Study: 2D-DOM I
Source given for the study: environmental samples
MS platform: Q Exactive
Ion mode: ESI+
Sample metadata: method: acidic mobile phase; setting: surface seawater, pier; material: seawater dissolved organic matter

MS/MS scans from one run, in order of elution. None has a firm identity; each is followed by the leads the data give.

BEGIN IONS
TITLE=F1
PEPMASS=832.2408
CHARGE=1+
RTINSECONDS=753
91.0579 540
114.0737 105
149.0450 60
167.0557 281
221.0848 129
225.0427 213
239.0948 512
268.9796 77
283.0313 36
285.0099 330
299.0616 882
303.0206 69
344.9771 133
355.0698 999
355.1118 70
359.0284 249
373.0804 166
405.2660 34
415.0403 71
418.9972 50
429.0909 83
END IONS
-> Reads as siloxane background ion.

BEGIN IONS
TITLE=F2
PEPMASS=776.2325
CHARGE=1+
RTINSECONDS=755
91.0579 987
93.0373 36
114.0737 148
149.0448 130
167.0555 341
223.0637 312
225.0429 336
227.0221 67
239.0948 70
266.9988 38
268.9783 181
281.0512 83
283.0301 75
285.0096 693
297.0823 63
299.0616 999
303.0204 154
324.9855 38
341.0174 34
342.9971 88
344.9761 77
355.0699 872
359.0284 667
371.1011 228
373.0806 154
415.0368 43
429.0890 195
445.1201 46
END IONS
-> Reads as siloxane background ion.

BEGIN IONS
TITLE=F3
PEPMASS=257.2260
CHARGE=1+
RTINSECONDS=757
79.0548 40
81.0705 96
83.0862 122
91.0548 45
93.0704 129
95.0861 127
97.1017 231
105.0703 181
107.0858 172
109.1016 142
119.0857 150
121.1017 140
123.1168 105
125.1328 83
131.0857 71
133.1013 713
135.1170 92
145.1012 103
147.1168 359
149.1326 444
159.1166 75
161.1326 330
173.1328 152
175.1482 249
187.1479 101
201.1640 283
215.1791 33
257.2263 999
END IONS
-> Ion formula C19H29+; adduct and structure open. This scan alone may not settle the call.
Fragment ions: 257.2263 C19H29+ precursor | 215.1791 C16H23+ (loss of C3H6) | 201.1640 C15H21+ (loss of C4H8) | 187.1479 C14H19+ (loss of C5H10) | 175.1482 C13H19+ (loss of C6H10) | 173.1328 C13H17+ (loss of C6H12) | 161.1326 C12H17+ (loss of C7H12) | 159.1166 C12H15+ (loss of C7H14) | 149.1326 C11H17+ (loss of C8H12) | 147.1168 C11H15+ (loss of C8H14) | 145.1012 C11H13+ (loss of C8H16) | 135.1170 C10H15+ (loss of C9H14) | 133.1013 C10H13+ (loss of C9H16) | 131.0857 C10H11+ (loss of C9H18) | 125.1328 C9H17+ (loss of C10H12) | 123.1168 C9H15+ (loss of C10H14) | 121.1017 C9H13+ (loss of C10H16) | 119.0857 C9H11+ (loss of C10H18) | 109.1016 C8H13+ (loss of C11H16) | 107.0858 C8H11+ (loss of C11H18) | 105.0703 C8H9+ (loss of C11H20) | 97.1017 C7H13+ (loss of C12H16) | 95.0861 C7H11+ (loss of C12H18) | 93.0704 C7H9+ (loss of C12H20) | 91.0548 C7H7+ (loss of C12H22) | 83.0862 C6H11+ (loss of C13H18) | 81.0705 C6H9+ (loss of C13H20) | 79.0548 C6H7+ (loss of C13H22)

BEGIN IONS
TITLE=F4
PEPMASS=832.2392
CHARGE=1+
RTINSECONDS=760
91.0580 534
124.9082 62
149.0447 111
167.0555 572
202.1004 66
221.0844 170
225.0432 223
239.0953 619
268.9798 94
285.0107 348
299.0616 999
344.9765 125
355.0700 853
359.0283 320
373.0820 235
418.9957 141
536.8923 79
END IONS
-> Reads as siloxane background ion.

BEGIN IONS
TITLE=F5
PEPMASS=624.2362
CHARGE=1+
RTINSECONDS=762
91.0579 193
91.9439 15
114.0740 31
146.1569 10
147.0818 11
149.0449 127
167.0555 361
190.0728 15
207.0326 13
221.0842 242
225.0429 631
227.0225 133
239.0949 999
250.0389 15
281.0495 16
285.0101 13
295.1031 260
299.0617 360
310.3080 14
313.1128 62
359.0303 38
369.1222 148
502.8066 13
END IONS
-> Reads as siloxane background ion.

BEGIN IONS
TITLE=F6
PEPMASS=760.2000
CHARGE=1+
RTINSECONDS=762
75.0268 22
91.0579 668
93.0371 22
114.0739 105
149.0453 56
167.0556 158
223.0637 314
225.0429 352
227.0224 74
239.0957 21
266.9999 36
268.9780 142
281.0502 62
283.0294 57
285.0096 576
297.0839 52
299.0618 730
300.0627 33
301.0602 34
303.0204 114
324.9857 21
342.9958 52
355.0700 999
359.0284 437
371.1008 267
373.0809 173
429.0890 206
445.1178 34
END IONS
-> Reads as siloxane background ion.

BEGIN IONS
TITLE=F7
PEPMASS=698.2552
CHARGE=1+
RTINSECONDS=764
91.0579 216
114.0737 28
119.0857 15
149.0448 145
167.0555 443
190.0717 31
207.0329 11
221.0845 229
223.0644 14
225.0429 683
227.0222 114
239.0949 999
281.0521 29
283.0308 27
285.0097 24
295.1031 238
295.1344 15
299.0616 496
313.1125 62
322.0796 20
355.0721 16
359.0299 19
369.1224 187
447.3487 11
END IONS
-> Reads as siloxane background ion.

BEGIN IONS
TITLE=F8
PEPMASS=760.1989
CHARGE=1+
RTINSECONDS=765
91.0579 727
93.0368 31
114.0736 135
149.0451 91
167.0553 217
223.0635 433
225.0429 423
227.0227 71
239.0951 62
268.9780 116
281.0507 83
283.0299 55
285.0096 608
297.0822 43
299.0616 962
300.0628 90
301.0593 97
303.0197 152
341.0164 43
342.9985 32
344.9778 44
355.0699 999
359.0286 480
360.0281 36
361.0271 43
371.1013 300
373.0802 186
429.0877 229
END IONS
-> Reads as siloxane background ion.

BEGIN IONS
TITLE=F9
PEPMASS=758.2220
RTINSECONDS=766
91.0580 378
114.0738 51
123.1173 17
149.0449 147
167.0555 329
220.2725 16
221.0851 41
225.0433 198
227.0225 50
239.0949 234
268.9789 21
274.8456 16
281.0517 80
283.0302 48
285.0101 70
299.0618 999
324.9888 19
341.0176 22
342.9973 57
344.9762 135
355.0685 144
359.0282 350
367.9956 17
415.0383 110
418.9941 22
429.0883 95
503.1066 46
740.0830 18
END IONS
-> Reads as siloxane background ion.

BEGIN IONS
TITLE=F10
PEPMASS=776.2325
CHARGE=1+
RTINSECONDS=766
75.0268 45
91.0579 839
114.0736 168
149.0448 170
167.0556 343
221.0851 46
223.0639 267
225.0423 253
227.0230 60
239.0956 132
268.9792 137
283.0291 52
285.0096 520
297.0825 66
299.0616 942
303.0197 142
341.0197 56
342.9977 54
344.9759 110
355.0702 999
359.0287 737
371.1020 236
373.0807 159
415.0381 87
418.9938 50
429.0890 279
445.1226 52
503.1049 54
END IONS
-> Reads as siloxane background ion.

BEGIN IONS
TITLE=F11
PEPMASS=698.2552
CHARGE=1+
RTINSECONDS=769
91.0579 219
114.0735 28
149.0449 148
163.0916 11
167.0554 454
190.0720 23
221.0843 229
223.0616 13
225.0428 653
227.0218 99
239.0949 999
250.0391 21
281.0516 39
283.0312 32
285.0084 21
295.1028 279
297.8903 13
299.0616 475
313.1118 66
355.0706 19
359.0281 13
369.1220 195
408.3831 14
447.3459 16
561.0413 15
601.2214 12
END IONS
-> Reads as siloxane background ion.

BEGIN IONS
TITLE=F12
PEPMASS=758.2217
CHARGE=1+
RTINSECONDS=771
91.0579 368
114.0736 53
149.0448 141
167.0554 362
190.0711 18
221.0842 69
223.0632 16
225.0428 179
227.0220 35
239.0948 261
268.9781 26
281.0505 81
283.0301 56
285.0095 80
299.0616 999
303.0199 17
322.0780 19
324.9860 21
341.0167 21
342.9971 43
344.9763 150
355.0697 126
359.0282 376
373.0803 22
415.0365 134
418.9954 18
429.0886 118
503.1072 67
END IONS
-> Reads as siloxane background ion.

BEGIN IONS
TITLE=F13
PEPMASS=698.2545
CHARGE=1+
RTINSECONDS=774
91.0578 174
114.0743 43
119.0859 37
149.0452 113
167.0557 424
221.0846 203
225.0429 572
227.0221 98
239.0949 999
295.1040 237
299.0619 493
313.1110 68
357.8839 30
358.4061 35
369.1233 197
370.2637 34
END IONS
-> Reads as siloxane background ion.

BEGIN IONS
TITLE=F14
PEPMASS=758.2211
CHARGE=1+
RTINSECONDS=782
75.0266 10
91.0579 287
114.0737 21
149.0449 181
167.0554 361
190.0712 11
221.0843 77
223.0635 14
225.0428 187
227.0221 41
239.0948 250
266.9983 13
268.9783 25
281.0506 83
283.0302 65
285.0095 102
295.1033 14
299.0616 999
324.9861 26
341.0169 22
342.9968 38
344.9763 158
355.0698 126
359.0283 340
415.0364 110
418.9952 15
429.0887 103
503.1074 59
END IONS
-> Reads as siloxane background ion.

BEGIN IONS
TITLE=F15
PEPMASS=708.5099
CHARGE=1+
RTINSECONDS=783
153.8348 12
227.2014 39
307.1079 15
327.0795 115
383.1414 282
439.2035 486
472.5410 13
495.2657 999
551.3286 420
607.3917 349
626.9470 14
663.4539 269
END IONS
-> Precursor loses C2H7N to 663.4539. Formula candidates: C46H66N3O3+, score 0.08.

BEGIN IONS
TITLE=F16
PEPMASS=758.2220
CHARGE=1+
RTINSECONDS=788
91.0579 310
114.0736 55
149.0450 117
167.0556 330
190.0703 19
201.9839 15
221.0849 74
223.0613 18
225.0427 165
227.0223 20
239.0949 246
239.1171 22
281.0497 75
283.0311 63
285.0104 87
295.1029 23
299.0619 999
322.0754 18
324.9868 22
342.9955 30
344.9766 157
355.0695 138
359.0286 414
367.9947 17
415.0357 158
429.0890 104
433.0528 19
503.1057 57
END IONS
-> Reads as siloxane background ion.

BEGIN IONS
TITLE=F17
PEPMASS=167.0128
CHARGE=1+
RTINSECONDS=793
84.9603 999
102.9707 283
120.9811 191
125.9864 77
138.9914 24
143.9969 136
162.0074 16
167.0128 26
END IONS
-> Reads as inorganic or metal-containing ion.

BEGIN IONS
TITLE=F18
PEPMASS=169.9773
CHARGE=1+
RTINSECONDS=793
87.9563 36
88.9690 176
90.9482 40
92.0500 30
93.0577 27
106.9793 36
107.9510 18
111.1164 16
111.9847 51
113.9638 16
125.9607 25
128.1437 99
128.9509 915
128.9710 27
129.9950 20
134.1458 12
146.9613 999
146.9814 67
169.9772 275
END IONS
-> Reads as inorganic or metal-containing ion.

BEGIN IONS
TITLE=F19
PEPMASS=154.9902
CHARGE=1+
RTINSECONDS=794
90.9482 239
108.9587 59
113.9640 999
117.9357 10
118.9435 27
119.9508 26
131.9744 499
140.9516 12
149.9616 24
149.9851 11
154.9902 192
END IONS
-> Reads as inorganic or metal-containing ion.
